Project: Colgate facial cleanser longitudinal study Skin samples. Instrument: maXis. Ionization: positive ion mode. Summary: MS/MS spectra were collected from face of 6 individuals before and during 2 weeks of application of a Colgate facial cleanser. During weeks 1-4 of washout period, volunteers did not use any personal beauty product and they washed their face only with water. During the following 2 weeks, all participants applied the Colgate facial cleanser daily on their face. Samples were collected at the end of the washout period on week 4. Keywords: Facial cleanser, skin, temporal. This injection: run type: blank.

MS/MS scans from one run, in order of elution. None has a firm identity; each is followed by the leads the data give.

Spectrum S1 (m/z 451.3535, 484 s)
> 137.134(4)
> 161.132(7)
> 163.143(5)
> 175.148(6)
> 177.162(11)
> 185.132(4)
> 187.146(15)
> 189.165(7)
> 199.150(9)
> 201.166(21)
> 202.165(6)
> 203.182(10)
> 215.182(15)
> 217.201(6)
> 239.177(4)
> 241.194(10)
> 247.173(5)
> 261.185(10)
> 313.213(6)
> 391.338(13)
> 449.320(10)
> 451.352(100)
Small ions: 163.143 C7H19N2O2+, 161.132 C12H17+. No formula scored well. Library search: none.

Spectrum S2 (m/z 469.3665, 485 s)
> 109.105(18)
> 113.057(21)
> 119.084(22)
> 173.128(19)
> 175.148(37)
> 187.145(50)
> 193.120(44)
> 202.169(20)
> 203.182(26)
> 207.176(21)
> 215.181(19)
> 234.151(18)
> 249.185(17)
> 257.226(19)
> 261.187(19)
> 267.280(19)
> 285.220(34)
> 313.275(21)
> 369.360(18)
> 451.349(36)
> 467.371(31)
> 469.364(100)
Best ion formula, uncertain: C31H49O3+. Much of the strong signal is not assigned to this ion.

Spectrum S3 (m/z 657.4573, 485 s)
> 125.092(5)
> 157.086(7) "C8H13O3+"
> 171.103(21)
> 175.102(6)
> 189.110(23) "C9H17O4+"
> 213.112(91) "C11H17O4+"
> 214.109(8)
> 227.127(59) "C12H19O4+"
> 228.128(11)
> 383.207(89) "C20H31O7+"
> 384.210(33)
> 399.198(10) "C20H31O8+"
> 401.217(100) "C20H33O8+"
> 402.221(29)
> 469.357(46)
> 470.362(14)
> 483.363(37)
> 484.369(10)
> 639.451(50) "C36H63O9+ (H2O lost)"
> 640.454(21)
> 655.451(9)
> 657.448(11)
Best ion formula, uncertain: C36H65O10+.

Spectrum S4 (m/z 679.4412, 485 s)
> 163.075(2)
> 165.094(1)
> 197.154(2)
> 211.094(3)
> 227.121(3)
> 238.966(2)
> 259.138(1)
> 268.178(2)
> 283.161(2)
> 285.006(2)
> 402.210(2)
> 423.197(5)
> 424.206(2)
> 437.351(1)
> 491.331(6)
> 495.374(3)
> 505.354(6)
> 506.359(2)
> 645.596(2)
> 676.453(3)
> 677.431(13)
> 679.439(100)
Best ion formula, uncertain: C36H64NaO10+. This ion alone may not settle the call.

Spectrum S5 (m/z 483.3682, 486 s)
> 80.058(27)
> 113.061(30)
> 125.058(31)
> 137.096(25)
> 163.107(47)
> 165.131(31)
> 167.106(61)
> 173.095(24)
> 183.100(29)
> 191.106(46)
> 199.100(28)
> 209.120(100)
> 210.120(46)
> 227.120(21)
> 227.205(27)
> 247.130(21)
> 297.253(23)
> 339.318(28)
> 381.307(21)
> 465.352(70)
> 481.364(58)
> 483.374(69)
Small ions: 163.107 C6H15N2O3+, 113.061 C6H9O2+. No formula scored well. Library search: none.

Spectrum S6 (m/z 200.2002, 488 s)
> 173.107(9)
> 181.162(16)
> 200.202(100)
Best ion formula, uncertain: C12H26NO+.

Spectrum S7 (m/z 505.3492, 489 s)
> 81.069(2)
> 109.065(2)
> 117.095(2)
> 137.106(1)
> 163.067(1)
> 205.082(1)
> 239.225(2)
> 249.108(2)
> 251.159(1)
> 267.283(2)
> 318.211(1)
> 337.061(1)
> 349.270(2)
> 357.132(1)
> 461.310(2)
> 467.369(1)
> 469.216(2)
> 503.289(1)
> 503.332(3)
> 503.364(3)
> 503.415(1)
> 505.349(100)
Best ion formula, uncertain: C28H50NaO6+.

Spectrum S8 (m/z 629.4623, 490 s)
> 175.095(16) "C8H15O4+"
> 213.114(17) "C12H13N4+"
> 227.127(42) "C12H19O4+"
> 228.130(11)
> 231.121(23) "C11H19O5+"
> 245.140(26)
> 246.141(10)
> 279.205(8) "C16H27N2O2+"
> 313.272(29) "C19H37O3+"
> 355.208(76)
> 373.223(100) "C20H29N4O3+"
> 374.225(20)
> 423.356(8)
> 441.362(9)
> 455.369(24)
> 469.353(38)
> 470.352(10)
> 483.369(27)
> 484.369(13) "C33H46N3+"
> 611.448(70) "C36H59N4O4+ (H2O lost)"
> 612.458(25)
> 627.450(14)
Best ion formula, uncertain: C36H61N4O5+.
